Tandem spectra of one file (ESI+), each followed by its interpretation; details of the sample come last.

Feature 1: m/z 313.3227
313.323 : 1000 C19H41N2O+ (precursor) | 268.264 : 527 C17H34NO+ loss of C2H7N
Ion C19H41N2O+, likely [M+H]+ of C19H40N2O; structure open. This scan alone may not settle the call. RT 502 s.
Chance of each structure for C19H40N2O [M+H]+: 0.39 N-[3-(dimethylamino)propyl]tetradecanamide, CCCCCCCCCCCCCC(=O)NCCCN(C)C | 0.05 N-[3-(dimethylamino)propyl]-2-hexyloctanamide, CCCCCCC(CCCCCC)C(=O)NCCCN(C)C | 0.04 N-[2-(dimethylamino)ethyl]-N-methyltetradecanamide, CCCCCCCCCCCCCC(=O)N(C)CCN(C)C | 0.04 N-[2-(dimethylamino)ethyl]pentadecanamide, CCCCCCCCCCCCCCC(=O)NCCN(C)C | 0.48 other

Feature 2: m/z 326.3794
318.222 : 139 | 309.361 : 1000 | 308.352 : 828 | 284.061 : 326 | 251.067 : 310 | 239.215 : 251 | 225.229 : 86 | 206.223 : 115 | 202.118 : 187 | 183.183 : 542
Best ion formula, uncertain: C22H48N+. This scan alone may not settle the call. Much of the strong signal is not assigned to this ion. RT 503 s.

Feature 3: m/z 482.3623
482.363 : 540 C24H53NO6P+ (precursor) | 184.074 : 176 C5H15NO4P+ | 125.000 : 31 | 104.107 : 1000 C5H14NO+
Probably LPC O-16:0, C24H52NO6P, as [M+H]+. RT 504 s.

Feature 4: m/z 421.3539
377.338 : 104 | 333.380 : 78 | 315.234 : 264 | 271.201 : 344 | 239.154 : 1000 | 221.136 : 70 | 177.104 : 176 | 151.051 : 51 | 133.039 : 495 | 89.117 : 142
Ion formula C23H49O6+; adduct and structure open. This scan alone may not settle the call. Much of the strong signal is not assigned to this ion. RT 505 s.

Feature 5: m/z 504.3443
504.345 : 143 C24H52NNaO6P+ (precursor) | 445.271 : 1000 C21H43NaO6P+ loss of C3H9N | 241.237 : 39 | 240.233 : 189 C15H30NO+ | 104.107 : 386 C5H14NO+
Best ion formula, uncertain: C24H52NNaO6P+. Likely class: Glycerophospholipids. RT 505 s.

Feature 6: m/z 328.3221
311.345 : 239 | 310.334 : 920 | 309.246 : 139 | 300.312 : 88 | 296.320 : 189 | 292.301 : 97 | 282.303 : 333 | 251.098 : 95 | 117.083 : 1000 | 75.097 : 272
Best ion formula, uncertain: C20H42NO2+. Much of the strong signal is not assigned to this ion. RT 508 s.

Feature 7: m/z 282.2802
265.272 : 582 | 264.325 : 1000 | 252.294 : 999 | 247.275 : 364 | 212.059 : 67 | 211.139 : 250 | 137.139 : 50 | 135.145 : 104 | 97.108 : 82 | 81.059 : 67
Best ion formula, uncertain: C18H36NO+. This scan alone may not settle the call. Much of the strong signal is not assigned to this ion. RT 508 s.

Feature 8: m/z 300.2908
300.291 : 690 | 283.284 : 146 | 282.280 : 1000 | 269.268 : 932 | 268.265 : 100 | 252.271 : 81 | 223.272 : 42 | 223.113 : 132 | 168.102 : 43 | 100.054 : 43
Ion C18H38NO2+, likely [M+H]+ of C18H37NO2; structure open. RT 510 s.

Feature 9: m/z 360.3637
318.339 : 28 | 315.202 : 905 | 302.992 : 24 | 288.027 : 20 | 269.268 : 24 | 268.301 : 352 C18H38N+ loss of C7H8 | 136.114 : 1000 C9H14N+ | 91.063 : 309
Best ion formula, uncertain: C25H46N+. RT 511 s.

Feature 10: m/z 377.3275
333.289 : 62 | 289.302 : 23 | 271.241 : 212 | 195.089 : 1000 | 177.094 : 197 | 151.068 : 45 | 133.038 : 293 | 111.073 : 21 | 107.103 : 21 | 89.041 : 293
Ion formula C21H45O5+; adduct and structure open. This scan alone may not settle the call. Much of the strong signal is not assigned to this ion. RT 515 s.

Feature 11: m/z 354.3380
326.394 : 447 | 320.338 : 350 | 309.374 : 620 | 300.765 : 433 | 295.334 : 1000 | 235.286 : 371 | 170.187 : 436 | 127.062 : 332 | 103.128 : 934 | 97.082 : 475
Best ion formula, uncertain: C22H44NO2+. This scan alone may not settle the call. RT 516 s.

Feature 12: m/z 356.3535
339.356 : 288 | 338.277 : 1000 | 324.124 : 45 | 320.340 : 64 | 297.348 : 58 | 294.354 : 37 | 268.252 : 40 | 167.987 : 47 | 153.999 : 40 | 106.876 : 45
Best ion formula, uncertain: C22H46NO2+. Much of the strong signal is not assigned to this ion. RT 518 s.

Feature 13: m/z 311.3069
311.307 : 556 C19H39N2O+ (precursor) | 282.280 : 1000 C18H36NO+ loss of CH3N | 268.264 : 818 C17H34NO+ loss of C2H5N | 242.249 : 53 C15H32NO+ loss of C4H7N | 101.108 : 59 C5H13N2+
Ion C19H39N2O+, likely [M+H]+ of C19H38N2O; structure open. RT 520 s.

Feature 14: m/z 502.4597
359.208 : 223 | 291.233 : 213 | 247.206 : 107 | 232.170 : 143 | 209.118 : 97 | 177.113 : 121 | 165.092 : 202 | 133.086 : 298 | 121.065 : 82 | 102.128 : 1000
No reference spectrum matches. No formula scored well. Fragments with one fitting formula: 133.086 C6H13O3+, 121.065 C8H9O+, 102.128 C6H16N+. Often a marker: 133.086 (polyethylene glycol unit); isomers are possible. RT 520 s.

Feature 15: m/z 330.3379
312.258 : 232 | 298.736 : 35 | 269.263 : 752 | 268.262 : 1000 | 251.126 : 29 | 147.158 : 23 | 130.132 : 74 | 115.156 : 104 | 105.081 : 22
Ion formula C20H44NO2+; adduct and structure open. This scan alone may not settle the call. Much of the strong signal is not assigned to this ion. RT 522 s.

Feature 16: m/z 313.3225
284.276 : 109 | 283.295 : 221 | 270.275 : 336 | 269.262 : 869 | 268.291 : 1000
Best ion formula, uncertain: C19H41N2O+. This scan alone may not settle the call. Much of the strong signal is not assigned to this ion. RT 523 s.

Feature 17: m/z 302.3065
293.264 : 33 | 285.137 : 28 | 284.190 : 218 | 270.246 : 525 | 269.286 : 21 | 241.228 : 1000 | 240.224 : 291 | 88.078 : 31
Best ion formula, uncertain: C18H40NO2+. Much of the strong signal is not assigned to this ion. RT 523 s.

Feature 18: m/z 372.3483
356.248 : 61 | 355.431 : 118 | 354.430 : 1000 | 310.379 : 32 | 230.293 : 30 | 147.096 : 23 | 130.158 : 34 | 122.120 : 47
Best ion formula, uncertain: C22H46NO3+. Much of the strong signal is not assigned to this ion. RT 527 s.

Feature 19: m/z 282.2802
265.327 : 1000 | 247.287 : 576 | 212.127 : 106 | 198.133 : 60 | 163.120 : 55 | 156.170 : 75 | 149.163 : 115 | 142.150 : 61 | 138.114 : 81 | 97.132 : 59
Best ion formula, uncertain: C18H36NO+. Much of the strong signal is not assigned to this ion. RT 528 s.

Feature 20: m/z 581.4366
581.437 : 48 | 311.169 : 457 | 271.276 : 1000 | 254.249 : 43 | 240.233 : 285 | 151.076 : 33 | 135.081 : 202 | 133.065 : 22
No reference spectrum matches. Tentative formulas, best first: C33H61N2O4S+ 0.26. Fragments with one fitting formula: 135.081 C9H11O+. RT 532 s.

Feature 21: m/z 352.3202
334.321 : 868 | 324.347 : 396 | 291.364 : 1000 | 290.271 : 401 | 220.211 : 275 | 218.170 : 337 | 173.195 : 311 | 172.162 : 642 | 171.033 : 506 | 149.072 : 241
Best ion formula, uncertain: C20H43NNaO2+. This ion alone may not settle the call. Much of the strong signal is not assigned to this ion. RT 536 s.

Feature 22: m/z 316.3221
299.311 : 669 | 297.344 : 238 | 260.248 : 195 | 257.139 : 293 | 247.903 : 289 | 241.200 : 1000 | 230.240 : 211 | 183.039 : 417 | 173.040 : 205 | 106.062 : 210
Best ion formula, uncertain: C19H42NO2+. Much of the strong signal is not assigned to this ion. RT 537 s.

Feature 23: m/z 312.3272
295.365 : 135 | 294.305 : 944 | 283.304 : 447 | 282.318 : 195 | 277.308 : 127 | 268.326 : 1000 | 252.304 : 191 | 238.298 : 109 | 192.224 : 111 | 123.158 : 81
Best ion formula, uncertain: C20H42NO+. This scan alone may not settle the call. Much of the strong signal is not assigned to this ion. RT 539 s.

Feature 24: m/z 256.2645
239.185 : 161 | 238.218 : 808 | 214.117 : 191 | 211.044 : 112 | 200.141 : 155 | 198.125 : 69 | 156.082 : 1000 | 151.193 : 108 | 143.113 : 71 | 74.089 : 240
Best ion formula, uncertain: C16H34NO+. This scan alone may not settle the call. Much of the strong signal is not assigned to this ion. RT 540 s.

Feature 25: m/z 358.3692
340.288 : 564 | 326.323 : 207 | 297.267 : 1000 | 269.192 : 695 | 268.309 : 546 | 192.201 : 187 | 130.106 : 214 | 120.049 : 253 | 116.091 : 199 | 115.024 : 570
Best ion formula, uncertain: C22H48NO2+. Much of the strong signal is not assigned to this ion. RT 540 s.

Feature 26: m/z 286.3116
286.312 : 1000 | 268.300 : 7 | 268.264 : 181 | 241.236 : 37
Best ion formula, uncertain: C18H40NO+. This scan alone may not settle the call. RT 540 s.

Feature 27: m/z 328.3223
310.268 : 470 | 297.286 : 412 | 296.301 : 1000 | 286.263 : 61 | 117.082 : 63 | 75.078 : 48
Best ion formula, uncertain: C20H42NO2+. Much of the strong signal is not assigned to this ion. RT 542 s.

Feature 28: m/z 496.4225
285.279 : 45 | 283.176 : 168 C12H27O7+ | 239.150 : 52 C10H23O6+ | 195.123 : 67 C8H19O5+ | 177.113 : 288 | 133.086 : 1000 | 117.091 : 47 C6H13O2+ | 111.117 : 44 C8H15+ | 104.107 : 85 | 97.101 : 52 C7H13+
[M+NH4]+ of C26H54O7; a weak lead is 3,6,9,12,15,18-Hexaoxadotriacontan-1-ol, CCCCCCCCCCCCCCOCCOCCOCCOCCOCCOCCO or something close to it. Likely class: Organooxygen compounds. RT 542 s.
Chance of each structure for C26H54O7 [M+NH4]+: 0.41 3,6,9,12,15,18-Hexaoxadotriacontan-1-ol, CCCCCCCCCCCCCCOCCOCCOCCOCCOCCOCCO | 0.07 CCCCCCCCCCCCC(C)OCCOCCOCCOCCOCCOCCO (in silico) | 0.52 other

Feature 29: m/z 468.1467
451.435 : 135 | 450.418 : 82 | 409.903 : 61 | 364.112 : 1000 C19H22Cl2N2O+• | 336.408 : 26 | 318.069 : 29 | 301.227 : 108 | 283.131 : 27 | 260.028 : 28 | 105.069 : 47
Best ion formula, uncertain: C22H28Cl2N3O4+. This scan alone may not settle the call. RT 543 s.

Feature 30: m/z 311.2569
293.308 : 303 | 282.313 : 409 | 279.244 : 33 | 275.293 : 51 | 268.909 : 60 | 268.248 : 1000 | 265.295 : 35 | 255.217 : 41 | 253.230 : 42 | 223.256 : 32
Best ion formula, uncertain: C17H36NaO3+. This ion alone may not settle the call. Much of the strong signal is not assigned to this ion. RT 545 s.

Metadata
Organism: Homo sapiens
Mass spectrometer: LTQ Orbitrap Velos
Time: 48 h
Material: cells
Treatment: viral protein S plasmid
Strain: HEK293T
Title: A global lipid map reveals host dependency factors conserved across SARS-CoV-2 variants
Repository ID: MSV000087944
